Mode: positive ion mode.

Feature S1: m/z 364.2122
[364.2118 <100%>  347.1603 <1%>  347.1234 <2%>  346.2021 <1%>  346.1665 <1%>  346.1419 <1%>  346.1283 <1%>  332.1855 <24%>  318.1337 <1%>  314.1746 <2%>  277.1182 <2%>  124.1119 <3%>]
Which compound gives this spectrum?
Ion C20H30NO5+, likely [M+H]+ of C20H29NO5; structure open. Confidence 0.82. RT = 188 s.
Fragment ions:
364.2118 C20H30NO5+ precursor
332.1855 C19H26NO4+ loss of CH4O
314.1746 C19H24NO3+ loss of CH6O2
124.1119 C8H14N+

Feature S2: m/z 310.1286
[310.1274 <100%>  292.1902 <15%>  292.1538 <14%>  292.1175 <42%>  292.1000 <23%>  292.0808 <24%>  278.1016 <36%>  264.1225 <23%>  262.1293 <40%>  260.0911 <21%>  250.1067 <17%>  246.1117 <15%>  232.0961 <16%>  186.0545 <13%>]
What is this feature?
Ion C15H20NO6+, likely [M+H]+ of C15H19NO6; structure open. Confidence 0.83. RT = 189 s.
Fragment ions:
310.1274 C15H20NO6+ precursor
292.1175 C15H18NO5+ loss of H2O
278.1016 C14H16NO5+ loss of CH4O
264.1225 C14H18NO4+ loss of CH2O2
260.0911 C14H14NO4+ loss of CH6O2
250.1067 C13H16NO4+ loss of C2H4O2
246.1117 C14H16NO3+ loss of CH2O2 + H2O
232.0961 C13H14NO3+ loss of C2H6O3

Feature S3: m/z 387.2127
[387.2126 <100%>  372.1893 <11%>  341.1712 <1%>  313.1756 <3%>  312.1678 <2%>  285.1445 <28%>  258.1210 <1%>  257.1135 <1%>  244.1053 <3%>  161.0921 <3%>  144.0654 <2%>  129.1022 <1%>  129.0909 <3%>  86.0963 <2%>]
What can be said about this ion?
Ranked ion formulas (unconfirmed): C18H31N2O7+, score 0.63. The first would be C18H30N2O7 as [M+H]+. Under C18H31N2O7+: peaks explained: 313.1756 C15H25N2O5+, 285.1445 C13H21N2O5+, 257.1135 C11H17N2O5+, 161.0921 C6H13N2O3+, 144.0654 C6H10NO3+, 129.0909 C7H13O2+, 86.0963 C5H12N+. RT = 190 s

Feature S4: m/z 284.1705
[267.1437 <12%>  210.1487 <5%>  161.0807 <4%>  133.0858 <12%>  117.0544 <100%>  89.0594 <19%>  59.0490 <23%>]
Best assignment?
[M+NH4]+ of C11H22O7; best candidate, uncertain: COC(=O)COCCOCCOCCOCCO. Class: Carboxylic acids and derivatives. Confidence 0.68. RT = 191 s.
Fragment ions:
267.1437 C11H23O7+ loss of NH3
133.0858 C6H13O3+
117.0544 C5H9O3+
89.0594 C4H9O2+
59.0490 C3H7O+
Possible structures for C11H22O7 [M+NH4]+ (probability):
COC(=O)COCCOCCOCCOCCO: 0.68
none of these: 0.32

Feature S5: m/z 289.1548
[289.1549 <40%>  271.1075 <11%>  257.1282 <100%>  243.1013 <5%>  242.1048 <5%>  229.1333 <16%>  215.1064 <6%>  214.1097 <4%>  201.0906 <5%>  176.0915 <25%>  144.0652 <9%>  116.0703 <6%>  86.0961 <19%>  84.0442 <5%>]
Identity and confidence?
Neutral losses: CH4O to 257.1282, C2H4O2 to 229.1333. Ranked ion formulas (unconfirmed): C16H21N2O3+, score 0.55. The first would be C16H20N2O3 as [M+H]+. Under C16H21N2O3+: fragment formulas: 257.1282 C15H17N2O2+, 243.1013 C15H15O3+, 229.1333 C14H17N2O+, 215.1064 C14H15O2+, 201.0906 C13H13O2+, 144.0652 C6H10NO3+, 116.0703 C5H10NO2+, 86.0961 C5H12N+, 84.0442 C4H6NO+. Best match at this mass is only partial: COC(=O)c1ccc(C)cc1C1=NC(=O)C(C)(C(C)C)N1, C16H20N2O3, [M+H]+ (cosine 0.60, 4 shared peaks). RT = 191 s

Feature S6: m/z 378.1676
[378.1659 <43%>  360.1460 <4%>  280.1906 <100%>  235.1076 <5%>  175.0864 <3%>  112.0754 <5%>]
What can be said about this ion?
Neutral losses: H3PO4 to 280.1906. Small ions: 112.0754 C6H10NO+. Ranked ion formulas (unconfirmed): C16H29NO7P+, score 0.13. RT = 191 s

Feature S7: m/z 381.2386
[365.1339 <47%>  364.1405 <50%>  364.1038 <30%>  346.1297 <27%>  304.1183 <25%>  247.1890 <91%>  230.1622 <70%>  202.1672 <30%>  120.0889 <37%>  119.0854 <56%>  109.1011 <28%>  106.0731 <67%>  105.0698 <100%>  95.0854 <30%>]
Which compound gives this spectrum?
Ion formula probably C20H33N2O5+. Another ion of the same compound would help confirm this. RT = 192 s

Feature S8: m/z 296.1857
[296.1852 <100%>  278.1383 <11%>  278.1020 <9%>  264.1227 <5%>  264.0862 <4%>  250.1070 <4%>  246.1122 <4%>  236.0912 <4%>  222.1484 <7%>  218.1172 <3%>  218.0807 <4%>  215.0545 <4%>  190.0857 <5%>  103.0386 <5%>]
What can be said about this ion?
Small ions: 103.0386 C4H7O3+. RT = 193 s

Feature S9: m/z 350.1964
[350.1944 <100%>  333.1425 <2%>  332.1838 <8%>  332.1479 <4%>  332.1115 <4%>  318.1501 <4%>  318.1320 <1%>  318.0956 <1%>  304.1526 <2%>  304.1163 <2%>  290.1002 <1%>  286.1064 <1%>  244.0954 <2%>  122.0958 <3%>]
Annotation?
Ion formula probably C19H28NO5+. A better scan would help confirm this. RT = 193 s

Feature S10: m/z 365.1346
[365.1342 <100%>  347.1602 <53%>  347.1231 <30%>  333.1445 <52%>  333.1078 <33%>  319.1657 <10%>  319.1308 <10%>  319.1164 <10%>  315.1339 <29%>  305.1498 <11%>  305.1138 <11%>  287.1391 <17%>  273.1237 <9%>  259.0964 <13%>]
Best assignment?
Neutral losses: H2O to 347.1231, CH4O to 333.1078, C2H4O2 to 305.1138. RT = 195 s

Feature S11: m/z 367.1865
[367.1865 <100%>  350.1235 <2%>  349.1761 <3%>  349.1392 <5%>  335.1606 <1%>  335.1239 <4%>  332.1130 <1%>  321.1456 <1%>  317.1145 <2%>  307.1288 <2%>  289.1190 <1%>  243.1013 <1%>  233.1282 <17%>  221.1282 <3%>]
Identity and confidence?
Ion formula probably C18H27N2O6+. Another ion of the same compound would help confirm this. Confidence 0.81. RT = 196 s.
Fragment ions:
367.1865 C18H27N2O6+ precursor
349.1761 C18H25N2O5+ loss of H2O
335.1606 C17H23N2O5+ loss of CH4O
307.1288 C15H19N2O5+ loss of C3H8O
243.1013 C15H15O3+
233.1282 C13H17N2O2+
221.1282 C12H17N2O2+

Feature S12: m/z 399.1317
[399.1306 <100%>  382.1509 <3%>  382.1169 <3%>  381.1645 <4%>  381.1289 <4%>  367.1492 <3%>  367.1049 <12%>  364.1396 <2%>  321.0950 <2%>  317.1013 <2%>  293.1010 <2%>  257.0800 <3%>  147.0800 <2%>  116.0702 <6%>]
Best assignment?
Likely metal adduct ion. Confidence 0.59. RT = 196 s

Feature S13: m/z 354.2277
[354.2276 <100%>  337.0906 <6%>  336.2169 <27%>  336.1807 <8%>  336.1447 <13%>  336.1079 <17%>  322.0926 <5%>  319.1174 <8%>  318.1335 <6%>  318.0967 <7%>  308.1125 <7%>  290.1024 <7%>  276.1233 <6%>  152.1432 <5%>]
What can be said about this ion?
Ion formula probably C19H32NO5+. This spectrum alone may not be enough to confirm it. RT = 198 s

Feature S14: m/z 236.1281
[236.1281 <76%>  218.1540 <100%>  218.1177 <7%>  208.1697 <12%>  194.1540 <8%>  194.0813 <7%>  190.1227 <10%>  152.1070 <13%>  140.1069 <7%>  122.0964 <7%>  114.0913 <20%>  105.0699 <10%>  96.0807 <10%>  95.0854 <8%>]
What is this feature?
The ion is C13H18NO3+. RT = 199 s

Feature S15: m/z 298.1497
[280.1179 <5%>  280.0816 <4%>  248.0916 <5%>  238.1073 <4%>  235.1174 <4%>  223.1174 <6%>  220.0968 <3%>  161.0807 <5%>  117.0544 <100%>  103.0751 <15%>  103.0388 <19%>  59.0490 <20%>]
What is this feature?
[M+NH4]+ of C11H20O8; best candidate, uncertain: COC(=O)COCCOCCOCCOCC(=O)O. Class: Carboxylic acids and derivatives. Confidence 0.55. RT = 199 s.
Fragment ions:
235.1174 C10H19O6+ loss of CH5NO2
223.1174 C9H19O6+ loss of C2H5NO2
161.0807 C7H13O4+
117.0544 C5H9O3+
103.0751 C5H11O2+
103.0388 C4H7O3+
59.0490 C3H7O+
Possible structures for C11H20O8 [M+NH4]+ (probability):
COC(=O)COCCOCCOCCOCC(=O)O: 0.55
none of these: 0.45

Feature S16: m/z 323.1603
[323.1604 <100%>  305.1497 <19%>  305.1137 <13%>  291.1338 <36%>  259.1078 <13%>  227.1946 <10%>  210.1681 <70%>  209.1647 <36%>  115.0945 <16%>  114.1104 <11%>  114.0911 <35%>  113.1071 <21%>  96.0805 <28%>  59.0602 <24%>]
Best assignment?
The ion is C16H23N2O5+. A better scan would help confirm this. Confidence 0.97. RT = 200 s.
Fragment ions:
323.1604 C16H23N2O5+ precursor
305.1497 C16H21N2O4+ loss of H2O
291.1338 C15H19N2O4+ loss of CH4O
259.1078 C14H15N2O3+ loss of C2H8O2
209.1647 C12H21N2O+
114.0911 C6H12NO+
113.1071 C6H13N2+
96.0805 C6H10N+
59.0602 C2H7N2+

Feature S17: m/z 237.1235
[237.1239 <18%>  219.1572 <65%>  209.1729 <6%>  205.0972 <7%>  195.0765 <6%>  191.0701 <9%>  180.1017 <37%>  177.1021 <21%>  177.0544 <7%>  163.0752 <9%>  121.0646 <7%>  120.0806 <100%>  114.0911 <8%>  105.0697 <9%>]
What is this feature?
Tentatively methyl (2S)-2-[(2-aminoacetyl)amino]-3-phenylpropanoate, COC(=O)C(Cc1ccccc1)NC(=O)CN or a related isomer (C12H16N2O3, [M+H]+). Class: Carboxylic acids and derivatives. Confidence 0.51. RT = 201 s.
Fragment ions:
237.1239 C12H17N2O3+ precursor
205.0972 C11H13N2O2+ loss of CH4O
195.0765 C9H11N2O3+ loss of C3H6
191.0701 C11H11O3+ loss of CH6N2
180.1017 C10H14NO2+ loss of C2H3NO
177.1021 C10H13N2O+ loss of C2H4O2
177.0544 C10H9O3+ loss of C2H8N2
163.0752 C10H11O2+ loss of C2H6N2O
121.0646 C8H9O+
120.0806 C8H10N+
114.0911 C6H12NO+
105.0697 C8H9+
Possible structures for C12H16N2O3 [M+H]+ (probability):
methyl (2S)-2-[(2-aminoacetyl)amino]-3-phenylpropanoate, COC(=O)C(Cc1ccccc1)NC(=O)CN: 0.51
none of these: 0.49

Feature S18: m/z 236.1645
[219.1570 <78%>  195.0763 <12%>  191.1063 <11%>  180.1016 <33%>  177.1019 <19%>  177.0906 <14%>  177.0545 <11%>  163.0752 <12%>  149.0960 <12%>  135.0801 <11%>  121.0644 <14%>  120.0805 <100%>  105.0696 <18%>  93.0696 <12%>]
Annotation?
Ion C14H22NO2+, likely [M+H]+ of C14H21NO2; structure open. Confidence 0.70. RT = 201 s.
Fragment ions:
191.1063 C12H15O2+ loss of C2H7N
180.1016 C10H14NO2+ loss of C4H8
177.0906 C11H13O2+ loss of C3H9N
163.0752 C10H11O2+ loss of C4H11N
149.0960 C10H13O+ loss of C4H9NO
135.0801 C9H11O+
121.0644 C8H9O+
120.0805 C8H10N+
105.0696 C8H9+
93.0696 C7H9+

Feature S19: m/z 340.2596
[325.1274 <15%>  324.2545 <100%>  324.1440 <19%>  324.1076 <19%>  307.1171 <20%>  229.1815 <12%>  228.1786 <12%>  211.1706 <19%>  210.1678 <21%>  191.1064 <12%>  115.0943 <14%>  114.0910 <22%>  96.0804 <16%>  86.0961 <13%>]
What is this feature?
The ion is C18H34N3O3+. A better scan would help confirm this. Much of the strong signal is not assigned to this ion. RT = 202 s

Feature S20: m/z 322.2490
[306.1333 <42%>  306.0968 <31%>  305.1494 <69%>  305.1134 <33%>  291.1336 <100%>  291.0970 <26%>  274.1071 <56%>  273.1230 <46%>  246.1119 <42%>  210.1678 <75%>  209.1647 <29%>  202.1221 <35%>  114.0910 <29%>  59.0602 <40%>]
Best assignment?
Ion formula probably C18H32N3O2+. A better scan would help confirm this. Much of the strong signal is not assigned to this ion. RT = 202 s

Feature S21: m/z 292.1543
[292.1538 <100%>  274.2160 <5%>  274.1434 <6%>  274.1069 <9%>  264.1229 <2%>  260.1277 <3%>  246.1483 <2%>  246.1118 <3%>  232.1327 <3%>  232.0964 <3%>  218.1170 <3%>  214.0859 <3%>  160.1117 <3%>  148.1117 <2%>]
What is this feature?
Ion formula probably C16H22NO4+. Confidence 0.88. RT = 203 s.
Fragment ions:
292.1538 C16H22NO4+ precursor
274.1434 C16H20NO3+ loss of H2O
264.1229 C14H18NO4+ loss of C2H4
260.1277 C15H18NO3+ loss of CH4O
246.1483 C15H20NO2+ loss of CH2O2
246.1118 C14H16NO3+ loss of C2H6O
232.1327 C14H18NO2+ loss of C2H4O2
232.0964 C13H14NO3+ loss of C3H8O
218.1170 C13H16NO2+ loss of C3H6O2
214.0859 C13H12NO2+ loss of C3H10O2
160.1117 C11H14N+
148.1117 C10H14N+

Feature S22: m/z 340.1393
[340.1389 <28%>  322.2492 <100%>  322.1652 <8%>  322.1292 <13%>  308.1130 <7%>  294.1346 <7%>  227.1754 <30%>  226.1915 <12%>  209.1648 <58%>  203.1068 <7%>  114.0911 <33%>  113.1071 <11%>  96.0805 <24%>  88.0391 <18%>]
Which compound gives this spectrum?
The ion is C16H22NO7+. A better scan would help confirm this. RT = 203 s

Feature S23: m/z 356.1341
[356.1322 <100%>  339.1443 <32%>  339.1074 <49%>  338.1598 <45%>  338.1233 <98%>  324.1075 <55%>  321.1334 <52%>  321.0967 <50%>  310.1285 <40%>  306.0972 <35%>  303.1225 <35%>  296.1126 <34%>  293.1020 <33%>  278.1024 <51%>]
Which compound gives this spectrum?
Ion C16H22NO8+, likely [M+H]+ of C16H21NO8; structure open. Confidence 0.78. RT = 203 s.
Fragment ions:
356.1322 C16H22NO8+ precursor
339.1074 C16H19O8+ loss of NH3
338.1233 C16H20NO7+ loss of H2O
324.1075 C15H18NO7+ loss of CH4O
321.0967 C16H17O7+ loss of H2O + NH3
310.1285 C15H20NO6+ loss of CH2O2
306.0972 C15H16NO6+ loss of CH6O2
296.1126 C14H18NO6+ loss of C2H4O2
293.1020 C15H17O6+ loss of CH5NO2
278.1024 C14H16NO5+ loss of C2H6O3

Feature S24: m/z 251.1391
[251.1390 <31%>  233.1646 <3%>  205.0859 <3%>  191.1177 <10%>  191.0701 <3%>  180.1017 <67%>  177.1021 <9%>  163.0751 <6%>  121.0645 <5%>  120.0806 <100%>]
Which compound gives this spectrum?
Tentatively COC(=O)C(Cc1ccccc1)NC(=O)C(C)N or a related isomer (C13H18N2O3, [M+H]+). Class: Carboxylic acids and derivatives. Confidence 0.62. RT = 205 s.
Fragment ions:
251.1390 C13H19N2O3+ precursor
191.1177 C11H15N2O+ loss of C2H4O2
180.1017 C10H14NO2+ loss of C3H5NO
177.1021 C10H13N2O+ loss of C3H6O2
163.0751 C10H11O2+ loss of C3H8N2O
121.0645 C8H9O+
120.0806 C8H10N+
Possible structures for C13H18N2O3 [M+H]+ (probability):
COC(=O)C(Cc1ccccc1)NC(=O)C(C)N: 0.62
none of these: 0.38

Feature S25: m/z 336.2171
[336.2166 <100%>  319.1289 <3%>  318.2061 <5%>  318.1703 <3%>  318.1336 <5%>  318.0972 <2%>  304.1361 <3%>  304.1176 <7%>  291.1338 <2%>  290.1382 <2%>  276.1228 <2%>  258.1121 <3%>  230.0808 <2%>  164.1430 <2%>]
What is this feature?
Ion formula probably C19H30NO4+. RT = 206 s

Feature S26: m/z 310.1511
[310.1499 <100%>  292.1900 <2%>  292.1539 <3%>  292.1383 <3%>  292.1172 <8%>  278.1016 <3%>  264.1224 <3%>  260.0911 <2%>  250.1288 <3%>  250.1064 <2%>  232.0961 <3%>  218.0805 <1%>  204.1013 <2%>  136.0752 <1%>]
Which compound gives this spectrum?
Reads as calcium adduct ion (CaC15H28NOS+). Confidence 0.64. RT = 206 s

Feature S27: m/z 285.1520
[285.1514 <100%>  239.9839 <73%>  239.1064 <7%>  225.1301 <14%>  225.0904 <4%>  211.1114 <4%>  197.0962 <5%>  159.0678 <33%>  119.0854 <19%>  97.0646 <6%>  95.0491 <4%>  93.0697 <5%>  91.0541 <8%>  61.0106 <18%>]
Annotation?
Neutral losses: C2H4O2 to 225.1301. Small ions: 119.0854 C9H11+, 97.0646 C6H9O+, 95.0491 C6H7O+, 93.0697 C7H9+, 91.0541 C7H7+. RT = 207 s

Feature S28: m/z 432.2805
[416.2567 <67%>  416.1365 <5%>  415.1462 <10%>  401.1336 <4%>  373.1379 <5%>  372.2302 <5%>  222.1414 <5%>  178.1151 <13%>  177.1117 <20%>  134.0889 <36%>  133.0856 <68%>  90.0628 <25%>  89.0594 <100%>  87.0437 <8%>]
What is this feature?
Likely Nonaethylene glycol, OCCOCCOCCOCCOCCOCCOCCOCCOCCO (C18H38O10, [M+NH4]+). Class: Organooxygen compounds. Confidence 0.84. RT = 209 s.
Fragment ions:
177.1117 C8H17O4+ (*CCOCCOCCOCCO)
133.0856 C6H13O3+ (*CCOCCOCCO)
89.0594 C4H9O2+ (*CCOCCO)
87.0437 C4H7O2+
Possible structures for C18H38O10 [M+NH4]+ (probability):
Nonaethylene glycol, OCCOCCOCCOCCOCCOCCOCCOCCOCCO: 0.84
none of these: 0.16

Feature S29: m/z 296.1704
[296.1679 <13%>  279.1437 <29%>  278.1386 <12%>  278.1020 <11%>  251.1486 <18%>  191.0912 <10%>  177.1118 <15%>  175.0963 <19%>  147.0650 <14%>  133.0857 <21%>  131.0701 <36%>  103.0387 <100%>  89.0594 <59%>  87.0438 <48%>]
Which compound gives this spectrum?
[M+NH4]+ of C12H22O7; best candidate, uncertain: 1,4,7,10,13,16-hexaoxacyclooctadecan-2-one, O=C1COCCOCCOCCOCCOCCO1. Confidence 0.64. RT = 209 s.
Fragment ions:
296.1679 C12H26NO7+ precursor
279.1437 C12H23O7+ loss of NH3
251.1486 C11H23O6+ loss of CH3NO
191.0912 C8H15O5+
177.1118 C8H17O4+
175.0963 C8H15O4+
147.0650 C6H11O4+
133.0857 C6H13O3+
131.0701 C6H11O3+
103.0387 C4H7O3+
89.0594 C4H9O2+
87.0438 C4H7O2+
Possible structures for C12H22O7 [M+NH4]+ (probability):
1,4,7,10,13,16-hexaoxacyclooctadecan-2-one, O=C1COCCOCCOCCOCCOCCO1: 0.64
none of these: 0.36

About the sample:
Instrument: Orbitrap Fusion Lumos
Sample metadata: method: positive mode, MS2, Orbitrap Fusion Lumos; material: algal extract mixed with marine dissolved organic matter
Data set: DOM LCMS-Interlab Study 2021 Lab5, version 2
